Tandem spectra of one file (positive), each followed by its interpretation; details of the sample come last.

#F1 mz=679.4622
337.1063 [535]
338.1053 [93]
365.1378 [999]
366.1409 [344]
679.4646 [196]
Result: Tentative composition C33H68NaO12+. This ion alone may not settle the call. RT 313 s.

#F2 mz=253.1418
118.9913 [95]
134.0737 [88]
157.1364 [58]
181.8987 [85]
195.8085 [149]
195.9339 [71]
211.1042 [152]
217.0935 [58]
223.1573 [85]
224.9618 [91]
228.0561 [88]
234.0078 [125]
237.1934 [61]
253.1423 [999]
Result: Tentative composition C12H22NaO4+. This ion alone may not settle the call. RT 308 s.

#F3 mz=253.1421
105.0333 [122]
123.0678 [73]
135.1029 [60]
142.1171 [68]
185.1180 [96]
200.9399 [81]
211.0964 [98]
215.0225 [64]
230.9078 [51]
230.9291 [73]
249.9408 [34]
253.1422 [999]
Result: Tentative composition C12H22NaO4+. This ion alone may not settle the call. RT 309 s.

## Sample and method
Instrument: maXis
Sample metadata: run type: blank
Project: Danone fermentation study
